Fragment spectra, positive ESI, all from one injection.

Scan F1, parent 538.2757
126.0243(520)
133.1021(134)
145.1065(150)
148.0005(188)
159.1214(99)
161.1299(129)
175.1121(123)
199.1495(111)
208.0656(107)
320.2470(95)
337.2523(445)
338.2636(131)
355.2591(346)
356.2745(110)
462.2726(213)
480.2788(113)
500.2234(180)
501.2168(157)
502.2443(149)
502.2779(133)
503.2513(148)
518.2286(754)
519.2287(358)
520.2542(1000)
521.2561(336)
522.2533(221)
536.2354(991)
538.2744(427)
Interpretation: Tentative composition C26H45NNaO7S+. This scan alone may not settle the call. Much of the strong signal is not assigned to this ion. RT = 236 s

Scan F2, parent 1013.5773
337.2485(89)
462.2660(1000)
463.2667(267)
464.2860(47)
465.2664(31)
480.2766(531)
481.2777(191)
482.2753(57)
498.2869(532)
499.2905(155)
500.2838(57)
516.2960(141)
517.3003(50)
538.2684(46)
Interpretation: Tentative composition C52H89N2O13S2+. Another ion of the same compound would help confirm this. RT = 275 s

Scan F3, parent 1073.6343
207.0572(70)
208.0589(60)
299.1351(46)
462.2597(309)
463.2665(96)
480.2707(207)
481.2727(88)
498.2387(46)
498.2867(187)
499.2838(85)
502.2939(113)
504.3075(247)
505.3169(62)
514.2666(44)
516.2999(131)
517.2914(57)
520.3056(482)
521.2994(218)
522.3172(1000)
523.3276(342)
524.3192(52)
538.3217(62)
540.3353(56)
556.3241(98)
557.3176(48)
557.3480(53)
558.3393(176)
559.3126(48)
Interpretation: Tentative composition C50H97N4O16S2+. Another ion of the same compound would help confirm this. Much of the strong signal is not assigned to this ion. RT = 290 s

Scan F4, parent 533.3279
126.0235(173) <C2H8NO3S+>
130.0930(92)
145.1042(107) <C8H17S+>
155.0903(110) <C9H15S+>
157.0977(141) <C7H13N2O2+>
179.0332(136) <C9H7O4+>
208.0646(207) <C7H14NO4S+>
209.1364(306)
211.1535(109) <C13H23S+>
213.1592(188) <C11H21N2O2+>
225.1607(154) <C12H21N2O2+>
227.1448(182)
227.1790(163) <C17H23+>
228.1394(108)
248.0999(213)
263.1452(101)
270.1128(114)
295.2399(105) <C17H31N2O2+>
319.2185(149)
319.2462(178)
337.2577(490)
338.2339(101)
338.2594(181)
354.1805(103)
462.2723(1000) <C26H40NO4S+ (H9NO3 lost)>
463.2694(426) <C23H43O7S+ (C3H6N2 lost)>
464.2821(128)
500.2175(109)
Interpretation: Likely Taurocholic acid, CC(CCC(=O)NCCS(=O)(=O)O)C1CCC2C3C(O)CC4CC(O)CCC4(C)C3CC(O)C12C or a close isomer (C26H45NO7S, [M+NH4]+). Likely class: Steroids and steroid derivatives. RT = 259 s

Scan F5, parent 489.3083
86.0974(137) <C5H12N+>
87.1004(66)
116.0739(83)
117.0684(47) <C9H9+>
120.0811(604) <C8H10N+>
125.1038(47)
126.0637(50)
168.0794(42) <C12H10N+>
183.0674(45) <C10H7N4+>
199.1825(132) <C11H23N2O+>
202.1563(42)
213.1718(48) <C10H21N4O+>
224.1048(53)
229.1566(82)
230.1121(48) <C9H16N3O4+>
231.1095(74) <C8H15N4O4+>
233.1642(1000) <C14H21N2O+>
234.1674(82)
235.1126(58) <C17H15O+>
241.1629(74) <C11H21N4O2+>
244.1287(51) <C10H18N3O4+>
244.1743(55)
261.1598(183) <C15H21N2O2+>
301.2087(45) <C15H29N2O4+>
308.1236(47) <C14H18N3O5+>
311.0043(43)
333.1842(45)
335.1135(48)
Interpretation: Tentative composition C26H41N4O5+. RT = 267 s

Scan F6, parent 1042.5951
462.2709(485) <C22H40NO9+>
463.2734(139)
464.2397(72)
480.2799(654) <C22H42NO10+>
481.2942(90)
482.2991(68)
498.2928(626) <C22H44NO11+>
499.2937(301)
516.2374(82)
516.3006(586)
517.1917(65)
517.3127(152)
518.2365(86)
518.3047(60)
526.2585(96)
532.3088(65)
533.3125(75)
538.2859(303)
543.2420(60)
779.3817(71) <C40H59O15+>
784.9153(89)
1013.5843(90)
1031.4606(133)
1031.6074(1000)
1032.4688(66)
1032.6118(599)
1033.5924(209)
1034.6204(110)
Interpretation: Tentative composition C53H88NO19+. RT = 265 s.
Ranked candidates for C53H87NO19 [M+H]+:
  Tylvalosin, CCC1OC(=O)CC(OC(C)=O)C(C)C(OC2OC(C)C(OC3CC(C)(O)C(OC(=O)CC(C)C)C(C)O3)C(N(C)C)C2O)C(CC=O)CC(C)C(=O)C=CC(C)=CC1COC1OC(C)C(O)C(OC)C1OC: 0.30
  CCC1OC(=O)CC(O)C(C)C(OC2OC(C)C(OC3CC(C)(O)C(OC(C)=O)C(C)O3)C(N(C)C)C2O)C(CC=O)CC(C)C(=O)C=CC(C)=CC1COC1OC(C)C(OC(=O)CC(C)C)C(OC)C1OC: 0.03
  none of these: 0.67

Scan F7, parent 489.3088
86.0998(139)
110.0758(95)
116.0693(178)
119.0808(62) <C4H11N2O2+>
120.0816(635) <C8H10N+>
121.0828(136)
125.0716(60) <C6H9N2O+>
129.1010(110) <C6H13N2O+>
136.0782(87)
139.1109(89) <C9H15O+>
147.1075(72)
154.1271(85)
165.1096(64)
171.1070(70)
173.1287(76) <C8H17N2O2+>
177.0923(120) <C11H13O2+>
195.1429(60) <C6H19N4O3+>
196.1345(100) <C11H18NO2+>
199.1817(82) <C11H23N2O+>
201.1246(88) <C9H17N2O3+>
212.1010(62) <C9H14N3O3+>
215.1342(61)
227.1346(75) <C6H19N4O5+>
229.1569(241)
231.1406(62)
233.1631(1000)
234.1699(82) <C11H24NO4+>
261.1631(177) <C20H21+>
Interpretation: C26H41N4O5+; most likely C26H40N4O5 as [M+H]+. No structure assigned. Likely class: Polypeptides. This scan alone may not settle the call. RT = 277 s

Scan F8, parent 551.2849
84.0828(126)
86.0997(104)
120.0813(1000) <C8H10N+>
129.1061(384)
147.1165(428) <C11H15+>
155.0813(121) <C7H11N2O2+>
162.0569(104)
186.0812(165)
186.1246(194) <C8H16N3O2+>
187.1088(632) <C8H15N2O3+>
188.0699(261) <C11H10NO2+>
188.1149(112)
204.1346(612) <C8H18N3O3+>
207.1167(113) <C16H15+>
213.1245(117) <C10H17N2O3+>
217.0960(252) <C12H13N2O2+>
229.1211(117)
235.1023(207) <C7H15N4O5+>
242.1493(107) <C11H20N3O3+>
249.1057(128) <C9H17N2O6+>
256.1739(106) <C11H22N5O2+>
259.0962(104)
261.1220(299)
291.1670(458)
292.1689(128)
301.1490(169)
323.1591(109)
551.2880(267) <C25H39N6O8+ precursor>
Interpretation: C25H39N6O8+; most likely C25H38N6O8 as [M+H]+. No structure assigned. This scan alone may not settle the call. RT = 207 s.
Ranked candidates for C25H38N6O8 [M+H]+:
  CC(=O)NC(C)C(=O)NC(Cc1ccccc1)C(=O)NC(CO)C(=O)NCC(=O)NC(CCCCN)C(=O)O (in silico): 0.14
  none of these: 0.86

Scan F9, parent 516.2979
110.0724(261)
126.0229(737) <C2H8NO3S+>
155.0815(127)
157.0997(157) <C12H13+>
159.1144(290)
161.1330(137) <C12H17+>
173.1323(156) <C13H17+>
175.1489(129) <C13H19+>
177.0540(361) <C10H9O3+>
185.1296(225)
195.0857(335)
199.1459(247) <C15H19+>
208.0597(403) <C10H10NO4+>
209.1290(297)
211.1466(245) <C16H19+>
213.1596(270)
223.1556(159) <C10H23O5+>
226.1133(126)
227.1399(278)
227.1733(158)
229.1579(134) <C16H21O+>
319.2404(383) <C24H31+>
320.2465(181)
337.2475(1000)
338.2518(160)
355.2561(133)
462.2648(725) <C26H40NO4S+ (3 H2O lost)>
463.2636(202)
Interpretation: Tentatively Taurocholic acid, CC(CCC(=O)NCCS(=O)(=O)O)C1CCC2C3C(O)CC4CC(O)CCC4(C)C3CC(O)C12C or a related isomer (C26H45NO7S, [M+H]+). Likely class: Steroids and steroid derivatives. RT = 291 s

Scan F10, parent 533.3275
110.0741(65)
126.0247(197)
145.1009(59) <C11H13+>
157.1032(61) <C9H17S+>
175.1200(49)
191.1407(56)
208.0625(151)
209.1333(135)
213.1427(53) <C11H21N2S+>
225.1655(51)
227.1413(199)
227.1760(164) <C12H23N2O2+>
228.1510(59)
229.1153(51)
241.1572(71)
243.1750(63)
268.1737(58)
270.1110(137) <C16H16NO3+>
319.2442(123)
337.2532(272)
341.1898(53) <C17H29N2O3S+>
355.2617(82)
420.2207(70) <C23H34NO4S+>
462.2699(1000) <C26H40NO4S+ (H9NO3 lost)>
463.2686(222) <C23H43O7S+ (C3H6N2 lost)>
464.2716(95)
500.2118(78)
518.2238(58)
Interpretation: C26H49N2O7S+; most likely C26H45NO7S as [M+NH4]+. No structure assigned. Likely class: Steroids and steroid derivatives. RT = 260 s.
Ranked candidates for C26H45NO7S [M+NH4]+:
  CC(CCC(=O)NCCS(=O)(=O)O)C1CCC2C3(O)CCC4CC(O)CCC4(C)C3CC(O)C12C: 0.04
  CC(CCC(=O)NCCS(=O)(=O)O)C1CCC2C3CC(O)C4CC(O)CCC4(C)C3CC(O)C12C: 0.03
  CC1CC(O)CC2CC(O)C3C(CC(O)C4(C)C(C(C)CCC(=O)NCCS(=O)(=O)O)CCC34)C12: 0.03
  none of these: 0.90

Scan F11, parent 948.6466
337.2460(32)
412.2812(229)
413.2844(74)
430.2917(359)
431.2946(94)
448.3028(288)
449.3055(76)
466.3126(1000)
467.3174(277)
468.3215(45)
483.3423(53)
488.2894(35)
931.6180(51) <C52H87N2O12+ (NH3 lost)>
Interpretation: [2M+NH4]+ of C26H43NO6, probably glycocholic acid, CC(CCC(=O)NCC(=O)O)C1CCC2C3C(O)CC4CC(O)CCC4(C)C3CC(O)C12C. Likely class: Steroids and steroid derivatives. Another ion of the same compound would help confirm this. RT = 298 s

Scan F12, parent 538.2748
120.0825(79)
125.0369(74)
126.0211(144) <C2H8NO3S+>
128.0238(87)
148.0067(539) <C4H6NO3S+>
149.9981(81) <C5H5NNaOS+>
159.1159(69)
163.1497(78) <C12H19+>
175.1498(100)
177.1325(81) <C9H21OS+>
199.1567(95)
201.1278(91) <C14H17O+>
208.0656(87) <C7H14NO4S+>
337.2508(203)
338.2632(123)
355.2573(141) <C22H36NaO2+>
413.2670(87)
462.2679(101)
481.2801(75)
484.2281(97) <C22H39NNaO7S+ (C4H6 lost)>
502.2536(249)
518.2328(551)
519.2298(281)
520.2642(1000) <C26H43NNaO6S+ (H2O lost)>
521.2612(525)
522.2593(185)
536.2379(387)
538.2713(412)
Interpretation: C26H45NNaO7S+; most likely C26H45NO7S as [M+Na]+. No structure assigned. Likely class: Steroids and steroid derivatives. This scan alone may not settle the call. RT = 238 s.
Ranked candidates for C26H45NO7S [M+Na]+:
  taurohyocholic acid, CC(CCC(=O)NCCS(=O)(=O)O)C1CCC2C3C(O)C(O)C4CC(O)CCC4(C)C3CCC12C: 0.07
  CC(CCC(=O)NCCS(=O)(=O)O)C1CCC2C3(O)CCC4CC(O)CCC4(C)C3CC(O)C12C: 0.04
  none of these: 0.89

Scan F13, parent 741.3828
130.0897(81)
177.0532(140)
183.1503(81) <C10H19N2O+>
211.1459(174)
212.1045(79)
213.1168(90)
230.1154(557)
231.0975(223)
282.1782(91)
302.1327(175)
325.1880(1000)
326.1366(115)
326.1740(124)
341.1820(122)
371.1578(141)
396.2254(165)
399.1897(194)
400.1893(84)
440.2547(460)
441.2558(169)
511.2930(96)
512.2726(86)
555.2797(100)
581.2887(139)
609.3109(124)
626.3216(230)
627.3170(95)
741.3835(80) <C32H53N8O12+ precursor>
Interpretation: Tentative composition C32H53N8O12+. RT = 212 s

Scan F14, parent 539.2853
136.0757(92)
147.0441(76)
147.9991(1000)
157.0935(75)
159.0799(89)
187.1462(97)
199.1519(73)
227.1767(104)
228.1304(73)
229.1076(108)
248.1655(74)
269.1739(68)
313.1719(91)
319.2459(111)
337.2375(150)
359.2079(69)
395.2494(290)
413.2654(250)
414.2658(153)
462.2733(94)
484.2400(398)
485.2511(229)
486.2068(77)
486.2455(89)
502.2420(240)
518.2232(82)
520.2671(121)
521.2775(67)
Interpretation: Tentatively Taurocholic acid, CC(CCC(=O)NCCS(=O)(=O)O)C1CCC2C3C(O)CC4CC(O)CCC4(C)C3CC(O)C12C or a related isomer (C26H45NO7S, [M+Na]+). What was isolated is the M+1 isotope of that ion. RT = 274 s

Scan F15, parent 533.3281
126.0226(1000) <C2H8NO3S+>
147.1177(155) <C11H15+>
149.1339(151) <C11H17+>
159.1174(169) <C12H15+>
161.1341(271)
173.1308(101) <C13H17+>
177.1272(177) <C12H17O+>
185.1319(129) <C14H17+>
189.1293(156)
199.1477(124) <C15H19+>
208.0615(217)
211.1462(119)
213.1623(116) <C16H21+>
223.1528(136)
237.1608(109)
288.1312(149)
337.2571(310)
338.2599(140)
355.2629(259)
356.2628(108) <C20H38NO2S+>
460.2570(96)
462.2657(336) <C26H40NO4S+ (H9NO3 lost)>
463.2838(158) <C22H43N2O6S+ (C4H6O lost)>
480.2794(343) <C26H42NO5S+ (2 H2O + NH3 lost)>
481.2838(264)
500.2132(238)
518.2304(837)
519.2322(186)
Interpretation: C26H49N2O7S+; most likely C26H45NO7S as [M+NH4]+. No structure assigned. Likely class: Steroids and steroid derivatives. RT = 240 s.
Ranked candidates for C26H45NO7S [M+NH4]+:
  taurohyocholic acid, CC(CCC(=O)NCCS(=O)(=O)O)C1CCC2C3C(O)C(O)C4CC(O)CCC4(C)C3CCC12C: 0.27
  CC(CCC(=O)NCCS(=O)(=O)O)C1CCC2C3(O)CCC4CC(O)CCC4(C)C3CC(O)C12C: 0.05
  CC(CCC(=O)NCCS(=O)(=O)O)C1CCC2(O)C3C(O)CC4CC(O)CCC4(C)C3CCC12C: 0.04
  none of these: 0.64

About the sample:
Sample origin: Mus musculus
Acquired on: maXis
Extract: methanol-water (7:3)
Background: antibiotic treated (ampicillin, vancomycin, neomycin, metronidazole)
Material: ileum
Method: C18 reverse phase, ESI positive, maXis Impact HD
Health: healthy
Treatment: gavage of Glycocholic acid
Data set: Antibiotic Mice All Tissue
